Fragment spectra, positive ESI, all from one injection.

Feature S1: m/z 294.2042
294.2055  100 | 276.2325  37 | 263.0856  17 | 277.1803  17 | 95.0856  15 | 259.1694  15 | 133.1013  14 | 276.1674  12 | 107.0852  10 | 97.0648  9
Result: The ion is C15H29NNaO3+. This ion alone may not settle the call. Observed at 9.7 min.

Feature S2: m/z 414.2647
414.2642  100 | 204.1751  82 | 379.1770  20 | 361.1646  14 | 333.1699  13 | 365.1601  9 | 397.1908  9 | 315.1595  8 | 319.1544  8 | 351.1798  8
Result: Formula candidates: C25H36NO4+ (42% of fragment height). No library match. Observed at 6.8 min.

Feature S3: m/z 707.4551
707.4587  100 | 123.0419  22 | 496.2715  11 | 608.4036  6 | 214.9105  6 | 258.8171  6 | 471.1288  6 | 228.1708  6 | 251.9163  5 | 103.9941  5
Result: The ion is C34H68NaO13+. This ion alone may not settle the call. Observed at 10.6 min.

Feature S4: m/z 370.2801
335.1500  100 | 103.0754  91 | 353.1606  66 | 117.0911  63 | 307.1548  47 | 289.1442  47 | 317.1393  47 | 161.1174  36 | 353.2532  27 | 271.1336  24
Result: Likely formula C17H36O7 ([M+NH4]+, ion C17H40NO7+). Some main peaks are unassigned, so the spectrum may be mixed. Observed at 5.7 min.

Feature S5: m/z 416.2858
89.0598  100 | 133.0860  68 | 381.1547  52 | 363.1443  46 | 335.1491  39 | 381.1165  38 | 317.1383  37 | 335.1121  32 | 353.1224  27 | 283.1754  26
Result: Likely formula C18H38O9 ([M+NH4]+, ion C18H42NO9+). Some main peaks are unassigned, so the spectrum may be mixed. Observed at 4.5 min.

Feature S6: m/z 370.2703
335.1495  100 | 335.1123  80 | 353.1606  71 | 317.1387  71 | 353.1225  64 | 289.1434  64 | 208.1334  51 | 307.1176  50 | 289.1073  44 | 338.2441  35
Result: Losses from the precursor: CH4O to 338.2441. No confident formula. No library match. Observed at 4.7 min.

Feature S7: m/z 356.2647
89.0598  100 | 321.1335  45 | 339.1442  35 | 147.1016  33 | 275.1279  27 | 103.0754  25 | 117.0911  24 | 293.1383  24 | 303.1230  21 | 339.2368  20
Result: Likely formula C16H34O7 ([M+NH4]+, ion C16H38NO7+). Observed at 5.1 min.

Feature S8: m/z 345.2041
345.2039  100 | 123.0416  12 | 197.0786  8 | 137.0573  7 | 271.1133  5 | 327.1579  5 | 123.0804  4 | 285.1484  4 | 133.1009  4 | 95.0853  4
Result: Best ion formula, uncertain: C19H30NaO4+. This ion alone may not settle the call. Confidence 0.85. Observed at 9.4 min.
Fragment ions: 345.2039: C19H30NaO4+ precursor; 197.0786: C8H14NaO4+; 137.0573: C6H10NaO2+; 133.1009: C10H13+; 123.0804: C8H11O+; 123.0416: C5H8NaO2+; 95.0853: C7H11+

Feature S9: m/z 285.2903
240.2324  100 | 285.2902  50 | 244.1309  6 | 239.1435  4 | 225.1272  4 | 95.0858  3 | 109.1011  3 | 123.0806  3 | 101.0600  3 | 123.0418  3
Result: Best ion formula, uncertain: C17H37N2O+. Confidence 0.54. Observed at 8.8 min.
Fragment ions: 285.2902: C17H37N2O+ precursor; 240.2324: C15H30NO+ (C2H7N lost)

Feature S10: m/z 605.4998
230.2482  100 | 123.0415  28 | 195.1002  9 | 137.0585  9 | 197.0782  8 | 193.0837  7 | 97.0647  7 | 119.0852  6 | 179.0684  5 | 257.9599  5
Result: Small ions: 119.0852 C9H11+, 97.0647 C6H9O+. No confident formula. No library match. Observed at 9.5 min.

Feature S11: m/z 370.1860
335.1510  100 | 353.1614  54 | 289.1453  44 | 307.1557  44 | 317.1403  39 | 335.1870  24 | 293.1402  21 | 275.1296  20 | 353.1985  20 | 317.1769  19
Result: The ion is C18H28NO7+. This ion alone may not settle the call. Observed at 6.1 min.

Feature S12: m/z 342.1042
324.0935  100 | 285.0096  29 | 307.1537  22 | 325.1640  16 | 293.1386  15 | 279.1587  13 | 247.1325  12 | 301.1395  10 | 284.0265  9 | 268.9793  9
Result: Likely metal adduct ion. Confidence 0.51. Observed at 7.8 min.

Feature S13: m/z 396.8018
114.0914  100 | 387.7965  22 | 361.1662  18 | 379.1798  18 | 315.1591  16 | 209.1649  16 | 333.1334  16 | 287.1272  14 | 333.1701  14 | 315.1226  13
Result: Small ions: 114.0914 C6H12NO+. No confident formula. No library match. Observed at 5.4 min.

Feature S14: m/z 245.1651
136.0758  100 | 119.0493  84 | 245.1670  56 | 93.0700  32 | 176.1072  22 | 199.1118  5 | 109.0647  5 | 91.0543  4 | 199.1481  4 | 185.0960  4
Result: Formula candidates: C15H21N2O+ (85% of fragment height). Assuming C15H21N2O+: peaks explained: 199.1118 C14H15O+, 176.1072 C11H14NO+, 136.0758 C8H10NO+, 119.0493 C8H7O+, 109.0647 C7H9O+, 93.0700 C7H9+, 91.0543 C7H7+. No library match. Observed at 8.0 min.

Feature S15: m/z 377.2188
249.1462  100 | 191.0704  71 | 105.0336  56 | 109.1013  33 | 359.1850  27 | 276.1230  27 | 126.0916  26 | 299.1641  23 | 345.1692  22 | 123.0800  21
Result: The ion is C19H29N4O4+. A better scan would help confirm this. Confidence 0.94. Observed at 8.8 min.
Fragment ions: 359.1850: C19H25N3O4+•; 345.1692: C18H23N3O4+•; 276.1230: C15H18NO4+; 191.0704: C11H11O3+; 126.0916: C7H12NO+; 123.0800: C8H11O+; 109.1013: C8H13+; 105.0336: C7H5O+

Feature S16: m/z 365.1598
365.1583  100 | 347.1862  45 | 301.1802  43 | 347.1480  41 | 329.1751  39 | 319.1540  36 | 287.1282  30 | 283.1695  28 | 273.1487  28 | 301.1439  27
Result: Likely formula C19H24O7 ([M+H]+, ion C19H25O7+). Confidence 0.84. Observed at 7.1 min.
Fragment ions: 365.1583: C19H25O7+ precursor; 319.1540: C18H23O5+ (CH2O2 lost); 301.1439: C18H21O4+ (CH2O2 + H2O lost); 287.1282: C17H19O4+ (C2H6O3 lost); 273.1487: C17H21O3+ (C2H4O4 lost)

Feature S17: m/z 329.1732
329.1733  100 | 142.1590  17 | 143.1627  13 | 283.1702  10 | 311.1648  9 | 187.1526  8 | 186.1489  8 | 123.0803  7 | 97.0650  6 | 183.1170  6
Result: Small ions: 142.1590 C9H20N+, 123.0803 C8H11O+, 97.0650 C6H9O+. No confident formula. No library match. Observed at 9.0 min.

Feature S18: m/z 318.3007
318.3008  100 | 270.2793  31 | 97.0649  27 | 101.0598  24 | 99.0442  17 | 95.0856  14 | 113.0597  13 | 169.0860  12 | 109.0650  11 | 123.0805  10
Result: Best ion formula, uncertain: C18H40NO3+. Confidence 0.82. Observed at 9.8 min.
Fragment ions: 318.3008: C18H40NO3+ precursor; 270.2793: C17H36NO+ (CH4O2 lost); 123.0805: C8H11O+; 113.0597: C6H9O2+; 109.0650: C7H9O+; 101.0598: C5H9O2+; 99.0442: C5H7O2+; 97.0649: C6H9O+; 95.0856: C7H11+

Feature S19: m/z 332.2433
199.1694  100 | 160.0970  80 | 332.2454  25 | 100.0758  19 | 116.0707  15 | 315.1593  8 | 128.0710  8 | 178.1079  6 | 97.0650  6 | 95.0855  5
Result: Likely formula C17H33NO5 ([M+H]+, ion C17H34NO5+). Confidence 0.84. Observed at 8.9 min.
Fragment ions: 332.2454: C17H34NO5+ precursor; 199.1694: C12H23O2+; 178.1079: C7H16NO4+; 160.0970: C7H14NO3+; 128.0710: C6H10NO2+; 116.0707: C5H10NO2+; 100.0758: C5H10NO+; 97.0650: C6H9O+; 95.0855: C7H11+

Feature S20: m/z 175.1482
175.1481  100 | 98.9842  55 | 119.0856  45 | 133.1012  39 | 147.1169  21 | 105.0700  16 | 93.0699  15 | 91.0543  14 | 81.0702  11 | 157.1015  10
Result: The ion is C13H19+. Confidence 0.98. Observed at 9.4 min.
Chance of each structure for C13H20O [M+H-H2O]+: Ionone, CC(=O)C=CC1C(C)=CCCC1(C)C (10%); 2,4,7-Tridecatrienal, CCCCCC=CCC=CC=CC=O (6%); CCC=CC=CC=CC=CC(O)CC (in silico) (4%); 6-prop-1-en-2-yl-2,3,4,4a,5,6,7,8-octahydronaphthalen-2-ol, C=C(C)C1CCC2=CC(O)CCC2C1 (4%); C=CC=CCC(O)C=CC=CCCC (in silico) (3%); not listed (73%)
Fragment ions: 175.1481: C13H19+ precursor; 147.1169: C11H15+ (C2H4 lost); 133.1012: C10H13+ (C3H6 lost); 119.0856: C9H11+ (C4H8 lost); 105.0700: C8H9+ (C5H10 lost); 93.0699: C7H9+ (C6H10 lost); 91.0543: C7H7+ (C6H12 lost); 81.0702: C6H9+ (C7H10 lost)

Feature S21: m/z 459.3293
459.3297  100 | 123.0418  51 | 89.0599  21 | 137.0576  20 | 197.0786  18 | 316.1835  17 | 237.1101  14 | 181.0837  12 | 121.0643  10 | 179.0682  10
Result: Tentatively CCCCCCCCCCCOCCOCCOCCOCCOCCOCCO or a related isomer (C23H48O7, [M+Na]+). Class: Organooxygen compounds. This ion alone may not settle the call. Confidence 0.56. Observed at 10.7 min.
Fragment ions: 459.3297: C23H48NaO7+ precursor; 121.0643: C8H9O+; 89.0599: C4H9O2+

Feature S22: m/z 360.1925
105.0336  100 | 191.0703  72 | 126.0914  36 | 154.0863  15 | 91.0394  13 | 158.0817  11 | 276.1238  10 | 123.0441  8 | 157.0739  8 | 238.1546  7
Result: Small ions: 158.0817 C7H12NO3+, 154.0863 C8H12NO2+, 126.0914 C7H12NO+, 123.0441 C7H7O2+, 91.0394 C3H7O3+. Formula candidates: C19H26N3O4+ (97% of fragment height). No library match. Observed at 8.7 min.

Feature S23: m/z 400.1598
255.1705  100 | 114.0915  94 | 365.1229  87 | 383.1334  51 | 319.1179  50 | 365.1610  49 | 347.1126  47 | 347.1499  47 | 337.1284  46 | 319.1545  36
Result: The ion is C18H26NO9+. Confidence 1.00. Observed at 4.4 min.
Fragment ions: 383.1334: C18H23O9+ (NH3 lost); 365.1229: C18H21O8+ (H2O + NH3 lost); 347.1126: C18H19O7+ (2 H2O + NH3 lost); 337.1284: C17H21O7+ (CH5NO2 lost); 319.1179: C17H19O6+ (CH7NO3 lost)

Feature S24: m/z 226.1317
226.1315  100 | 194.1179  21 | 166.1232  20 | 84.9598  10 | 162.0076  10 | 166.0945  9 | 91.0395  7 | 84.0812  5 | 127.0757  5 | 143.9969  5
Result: Small ions: 166.1232 C10H16NO+, 84.0812 C5H10N+. Often a marker: 84.0812 (lysine or pipecolate immonium); isomers are possible. No confident formula. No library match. Observed at 7.2 min.

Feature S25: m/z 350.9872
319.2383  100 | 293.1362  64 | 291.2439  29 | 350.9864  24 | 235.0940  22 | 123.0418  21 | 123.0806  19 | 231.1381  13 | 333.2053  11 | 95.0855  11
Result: Small ions: 123.0806 C8H11O+, 95.0855 C7H11+. No confident formula. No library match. Observed at 9.4 min.

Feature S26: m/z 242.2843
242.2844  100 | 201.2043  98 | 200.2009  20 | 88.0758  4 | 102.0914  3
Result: The ion is C16H36N+. Some main peaks are unassigned, so the spectrum may be mixed. Observed at 10.1 min.

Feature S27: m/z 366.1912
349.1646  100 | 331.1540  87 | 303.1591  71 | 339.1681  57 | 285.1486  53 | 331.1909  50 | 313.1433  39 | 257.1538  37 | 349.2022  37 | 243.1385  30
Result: Losses from the precursor: NH3 to 349.1646, H2O + NH3 to 331.1540. Formula candidates: C19H28NO6+ (81% of fragment height). The first would be C19H24O6 as [M+NH4]+. Assuming C19H28NO6+: assigned ions: 349.1646 C19H25O6+, 331.1540 C19H23O5+, 313.1433 C19H21O4+, 303.1591 C18H23O4+, 285.1486 C18H21O3+, 257.1538 C17H21O2+, 243.1385 C16H19O2+. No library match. Observed at 7.6 min.

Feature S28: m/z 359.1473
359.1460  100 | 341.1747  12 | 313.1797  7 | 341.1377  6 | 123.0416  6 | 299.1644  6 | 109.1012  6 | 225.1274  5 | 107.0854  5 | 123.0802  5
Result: Best ion formula, uncertain: C18H24NaO6+. A better scan would help confirm this. Confidence 0.77. Observed at 8.1 min.
Fragment ions: 359.1460: C18H24NaO6+ precursor; 225.1274: C16H17O+; 123.0802: C8H11O+; 123.0416: C5H8NaO2+; 109.1012: C8H13+; 107.0854: C8H11+

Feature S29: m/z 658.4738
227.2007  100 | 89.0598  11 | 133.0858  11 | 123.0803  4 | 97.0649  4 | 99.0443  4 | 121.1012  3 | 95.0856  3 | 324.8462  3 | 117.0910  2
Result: Likely CCCCCCCCCCCC(=O)OCCOCCOCCOCCOCCOCCOCCOCCOCCOCCO or a close isomer (C32H64O12, [M+NH4]+). Class: Fatty Acyls. Confidence 0.74. Observed at 10.6 min.
Chance of each structure for C32H64O12 [M+NH4]+: CCCCCCCCCCCC(=O)OCCOCCOCCOCCOCCOCCOCCOCCOCCOCCO (74%); not listed (26%)
Fragment ions: 227.2007: C14H27O2+; 133.0858: C6H13O3+; 123.0803: C8H11O+; 97.0649: C6H9O+; 89.0598: C4H9O2+

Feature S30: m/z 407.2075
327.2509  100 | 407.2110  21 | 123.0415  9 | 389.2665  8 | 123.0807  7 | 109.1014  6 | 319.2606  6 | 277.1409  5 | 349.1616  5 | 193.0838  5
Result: Losses from the precursor: SO3 to 327.2509. Small ions: 123.0807 C8H11O+, 109.1014 C8H13+. No confident formula. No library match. Observed at 10.3 min.

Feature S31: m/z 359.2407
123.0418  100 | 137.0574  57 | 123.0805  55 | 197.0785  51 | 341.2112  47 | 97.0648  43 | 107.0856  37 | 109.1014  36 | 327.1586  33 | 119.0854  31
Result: Small ions: 123.0805 C8H11O+, 119.0854 C9H11+, 109.1014 C8H13+, 107.0856 C8H11+, 97.0648 C6H9O+. No confident formula. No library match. Observed at 9.9 min.

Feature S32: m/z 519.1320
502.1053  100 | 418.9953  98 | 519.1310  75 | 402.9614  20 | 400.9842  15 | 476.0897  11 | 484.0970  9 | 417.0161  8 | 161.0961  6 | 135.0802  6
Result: Losses from the precursor: NH3 to 502.1053. Small ions: 135.0802 C9H11O+. No confident formula. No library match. Observed at 8.0 min.

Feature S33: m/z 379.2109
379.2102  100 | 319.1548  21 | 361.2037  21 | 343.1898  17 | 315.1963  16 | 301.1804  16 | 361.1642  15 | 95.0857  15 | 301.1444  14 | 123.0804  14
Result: Best ion formula, uncertain: C21H31O6+. A better scan would help confirm this. Confidence 0.72. Observed at 8.7 min.
Fragment ions: 379.2102: C21H31O6+ precursor; 343.1898: C21H27O4+ (2 H2O lost); 319.1548: C18H23O5+ (C3H8O lost); 315.1963: C20H27O3+ (CH2O2 + H2O lost); 301.1804: C19H25O3+ (C2H6O3 lost); 301.1444: C18H21O4+ (C3H10O2 lost); 123.0804: C8H11O+; 95.0857: C7H11+

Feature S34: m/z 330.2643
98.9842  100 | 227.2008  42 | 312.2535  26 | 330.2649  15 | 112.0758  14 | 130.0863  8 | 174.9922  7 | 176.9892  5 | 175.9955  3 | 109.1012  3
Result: Best ion formula, uncertain: C18H36NO4+. Some main peaks are unassigned, so the spectrum may be mixed. Observed at 9.4 min.

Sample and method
Source given for the study: environmental samples
MS platform: Q Exactive
Study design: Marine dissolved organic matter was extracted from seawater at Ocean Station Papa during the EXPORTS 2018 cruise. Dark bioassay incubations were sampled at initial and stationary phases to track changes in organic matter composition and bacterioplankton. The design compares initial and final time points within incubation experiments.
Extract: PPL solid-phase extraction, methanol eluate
Material: seawater dissolved organic matter extract
Data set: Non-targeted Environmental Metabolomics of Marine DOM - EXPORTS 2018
